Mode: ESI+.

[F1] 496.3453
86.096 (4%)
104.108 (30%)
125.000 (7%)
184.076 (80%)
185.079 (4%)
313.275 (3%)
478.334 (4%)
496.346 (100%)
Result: Fragments with one fitting formula: 104.108 C5H14NO+, 86.096 C5H12N+. Commonly read as 104.108 (choline), though other structures fit. No formula scored well. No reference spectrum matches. RT 369 s.

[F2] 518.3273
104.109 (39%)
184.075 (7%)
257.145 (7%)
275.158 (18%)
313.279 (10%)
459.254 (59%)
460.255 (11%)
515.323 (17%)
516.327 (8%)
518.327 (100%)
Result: Tentatively the lipid LPC 16:0 (C24H50NO7P, [M+Na]+). RT 369 s.

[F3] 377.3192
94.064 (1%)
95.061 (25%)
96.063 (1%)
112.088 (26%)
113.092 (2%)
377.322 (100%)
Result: Fragments with one fitting formula: 95.061 C5H7N2+. Candidate ion formulas, none certain: C23H41N2O2+ (score 0.22, explains 77%). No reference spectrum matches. RT 369 s.

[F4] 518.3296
104.109 (29%)
146.983 (10%) C4H4O4P+
184.076 (11%) C12H10NO+
313.277 (10%)
386.708 (3%)
459.253 (56%) C23H40O7P+ (loss of C3H9N)
460.257 (17%)
515.324 (16%)
516.330 (16%)
518.328 (100%) C26H49NO7P+ precursor
Result: Tentatively the lipid LPC 18:3 (C26H48NO7P, [M+H]+). A better scan would help confirm this. RT 370 s.

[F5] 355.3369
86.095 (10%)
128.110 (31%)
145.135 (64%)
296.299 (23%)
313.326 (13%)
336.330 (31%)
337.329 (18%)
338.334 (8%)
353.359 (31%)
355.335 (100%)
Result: Precursor loses C2H2O to 313.326. Fragments with one fitting formula: 145.135 C7H17N2O+, 86.095 C5H12N+. Commonly read as 86.095 (leucine or isoleucine immonium), though other structures fit. No formula scored well. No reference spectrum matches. RT 370 s.

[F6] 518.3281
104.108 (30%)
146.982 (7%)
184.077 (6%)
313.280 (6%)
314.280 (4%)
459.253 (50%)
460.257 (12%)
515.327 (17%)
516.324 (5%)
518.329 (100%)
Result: Precursor loses C3H9N to 459.253. Fragments with one fitting formula: 104.108 C5H14NO+. Commonly read as 104.108 (choline), though other structures fit. No formula scored well. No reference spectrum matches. RT 370 s.

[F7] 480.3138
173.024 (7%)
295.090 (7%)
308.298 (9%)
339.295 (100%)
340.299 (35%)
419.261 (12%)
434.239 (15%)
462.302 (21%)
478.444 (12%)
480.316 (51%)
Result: Precursor loses H2O to 462.302, C2H8NO4P to 339.295. Candidate ion formulas, none certain: C27H46NO4S+ (score 0.45, explains 66%). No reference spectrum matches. RT 371 s.

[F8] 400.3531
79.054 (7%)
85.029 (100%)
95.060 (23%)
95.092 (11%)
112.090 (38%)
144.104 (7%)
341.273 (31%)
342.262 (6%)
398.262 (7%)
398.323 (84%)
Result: Fragments with one fitting formula: 85.029 C4H5O2+. No formula scored well. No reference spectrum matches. RT 372 s.

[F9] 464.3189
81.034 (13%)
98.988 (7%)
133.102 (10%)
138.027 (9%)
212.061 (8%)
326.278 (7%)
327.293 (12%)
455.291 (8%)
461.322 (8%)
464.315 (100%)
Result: Best ion formula, uncertain: C23H47NO6P+. A better scan would help confirm this. RT 373 s.

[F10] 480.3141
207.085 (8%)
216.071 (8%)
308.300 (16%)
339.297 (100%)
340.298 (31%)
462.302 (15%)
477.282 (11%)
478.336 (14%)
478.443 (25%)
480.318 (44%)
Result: Composition C23H47NO7P+; not identified further. A better scan would help confirm this. RT 373 s.

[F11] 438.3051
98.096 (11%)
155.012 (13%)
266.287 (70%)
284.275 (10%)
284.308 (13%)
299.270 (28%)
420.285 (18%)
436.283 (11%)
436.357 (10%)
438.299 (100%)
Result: Fragments with one fitting formula: 98.096 C6H12N+. No formula scored well. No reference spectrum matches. RT 374 s.

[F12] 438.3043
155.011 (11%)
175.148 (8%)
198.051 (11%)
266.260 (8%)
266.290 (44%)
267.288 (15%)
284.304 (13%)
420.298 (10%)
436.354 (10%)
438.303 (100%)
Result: No formula scored well. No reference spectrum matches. RT 375 s.

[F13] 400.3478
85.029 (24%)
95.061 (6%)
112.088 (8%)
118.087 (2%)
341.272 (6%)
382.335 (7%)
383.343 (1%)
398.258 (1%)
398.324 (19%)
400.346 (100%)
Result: Precursor loses H2O to 382.335, C3H9N to 341.272. Fragments with one fitting formula: 118.087 C5H12NO2+, 95.061 C5H7N2+, 85.029 C4H5O2+. No formula scored well. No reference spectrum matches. RT 376 s.

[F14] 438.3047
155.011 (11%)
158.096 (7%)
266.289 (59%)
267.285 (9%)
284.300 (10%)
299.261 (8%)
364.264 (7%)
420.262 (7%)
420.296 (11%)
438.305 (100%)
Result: Precursor loses H2O to 420.296. No formula scored well. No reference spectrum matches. RT 376 s.

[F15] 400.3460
85.030 (26%) C4H5O2+
86.032 (2%)
95.061 (5%)
112.089 (11%)
118.088 (2%) C5H12NO2+
144.105 (2%)
341.274 (5%)
382.339 (2%)
398.323 (23%)
400.346 (100%) C23H46NO4+ precursor
Result: Composition C23H46NO4+; not identified further. A better scan would help confirm this. RT 377 s.

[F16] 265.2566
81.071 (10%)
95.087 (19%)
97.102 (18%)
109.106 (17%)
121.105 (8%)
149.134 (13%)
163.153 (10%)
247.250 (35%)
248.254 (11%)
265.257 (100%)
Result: No formula scored well. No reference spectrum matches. RT 378 s.

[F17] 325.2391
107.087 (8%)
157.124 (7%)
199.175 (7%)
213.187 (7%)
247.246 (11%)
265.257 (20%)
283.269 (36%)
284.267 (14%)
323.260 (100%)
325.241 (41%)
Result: Best ion formula, uncertain: C19H33O4+. This spectrum alone may not be enough to confirm it. Much of the strong signal is not assigned to this ion. RT 378 s.

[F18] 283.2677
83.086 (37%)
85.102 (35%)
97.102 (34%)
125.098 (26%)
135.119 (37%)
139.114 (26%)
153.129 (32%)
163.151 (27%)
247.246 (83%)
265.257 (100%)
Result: Precursor loses H2O to 265.257, 2 H2O to 247.246. Fragments with one fitting formula: 83.086 C6H11+. No formula scored well. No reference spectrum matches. RT 379 s.

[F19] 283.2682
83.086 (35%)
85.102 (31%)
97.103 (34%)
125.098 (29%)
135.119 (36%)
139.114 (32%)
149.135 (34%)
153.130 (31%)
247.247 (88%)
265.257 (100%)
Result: Precursor loses H2O to 265.257, 2 H2O to 247.247. Fragments with one fitting formula: 83.086 C6H11+. No formula scored well. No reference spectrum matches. RT 379 s.

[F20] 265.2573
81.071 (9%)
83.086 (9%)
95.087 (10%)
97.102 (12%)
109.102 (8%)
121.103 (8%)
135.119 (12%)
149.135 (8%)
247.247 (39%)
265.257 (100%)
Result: Precursor loses H2O to 247.247. No formula scored well. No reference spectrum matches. RT 380 s.

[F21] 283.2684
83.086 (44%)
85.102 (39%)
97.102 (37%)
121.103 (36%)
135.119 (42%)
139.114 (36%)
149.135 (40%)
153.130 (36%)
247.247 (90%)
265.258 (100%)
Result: Precursor loses H2O to 265.258, 2 H2O to 247.247. Fragments with one fitting formula: 83.086 C6H11+. No formula scored well. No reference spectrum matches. RT 380 s.

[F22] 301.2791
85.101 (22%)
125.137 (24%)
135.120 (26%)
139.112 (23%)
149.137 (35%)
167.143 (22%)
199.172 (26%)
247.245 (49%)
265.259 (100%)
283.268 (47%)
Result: Precursor loses H2O to 283.268, 2 H2O to 265.259. Fragments with one fitting formula: 85.101 C6H13+. No formula scored well. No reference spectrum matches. RT 381 s.

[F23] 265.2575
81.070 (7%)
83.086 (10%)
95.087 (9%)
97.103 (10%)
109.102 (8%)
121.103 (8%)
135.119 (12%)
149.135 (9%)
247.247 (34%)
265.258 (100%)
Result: Precursor loses H2O to 247.247. No formula scored well. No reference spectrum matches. RT 381 s.

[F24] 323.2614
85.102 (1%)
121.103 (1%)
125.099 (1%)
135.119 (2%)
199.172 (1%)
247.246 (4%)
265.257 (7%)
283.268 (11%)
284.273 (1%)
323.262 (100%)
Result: Fragments with one fitting formula: 85.102 C6H13+. No formula scored well. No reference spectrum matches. RT 381 s.

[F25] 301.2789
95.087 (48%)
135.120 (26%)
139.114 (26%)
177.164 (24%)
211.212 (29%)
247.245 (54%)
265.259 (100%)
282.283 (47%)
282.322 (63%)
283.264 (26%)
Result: Precursor loses 2 H2O to 265.259, 3 H2O to 247.245. No formula scored well. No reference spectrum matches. RT 381 s.

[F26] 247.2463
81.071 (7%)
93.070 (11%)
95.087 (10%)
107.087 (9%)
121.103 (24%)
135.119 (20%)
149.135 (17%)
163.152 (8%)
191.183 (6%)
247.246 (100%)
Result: Precursor loses C4H8 to 191.183. No formula scored well. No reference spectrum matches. RT 382 s.

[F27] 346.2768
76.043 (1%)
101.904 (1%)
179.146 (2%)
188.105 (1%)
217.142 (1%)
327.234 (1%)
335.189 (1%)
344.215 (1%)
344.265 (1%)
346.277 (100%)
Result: Best ion formula, uncertain: C22H36NO2+. A better scan would help confirm this. RT 383 s.

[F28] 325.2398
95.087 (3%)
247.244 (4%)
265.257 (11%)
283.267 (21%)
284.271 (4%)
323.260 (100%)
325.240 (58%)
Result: Best ion formula, uncertain: C19H33O4+. This spectrum alone may not be enough to confirm it. Much of the strong signal is not assigned to this ion. RT 383 s.

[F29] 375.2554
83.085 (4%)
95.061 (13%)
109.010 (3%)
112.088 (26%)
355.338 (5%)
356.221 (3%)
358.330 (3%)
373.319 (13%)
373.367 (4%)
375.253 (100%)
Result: Fragments with one fitting formula: 95.061 C5H7N2+, 83.085 C6H11+. No formula scored well. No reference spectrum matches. RT 384 s.

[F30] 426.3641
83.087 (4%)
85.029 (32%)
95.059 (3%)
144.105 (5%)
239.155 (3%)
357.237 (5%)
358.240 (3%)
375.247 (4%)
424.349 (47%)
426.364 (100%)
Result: Fragments with one fitting formula: 85.029 C4H5O2+, 83.087 C6H11+. No formula scored well. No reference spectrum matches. RT 384 s.

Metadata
Species: Homo sapiens
MS platform: impact
Preparation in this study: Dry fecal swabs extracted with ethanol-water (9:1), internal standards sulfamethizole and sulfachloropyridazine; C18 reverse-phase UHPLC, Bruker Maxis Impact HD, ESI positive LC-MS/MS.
This injection: time: day 2; extract: ethanol-water (9:1); method: C18 reverse phase, ESI positive, Maxis Impact HD; material: feces; clinical group: healthy
Study: Malawi Legume Study
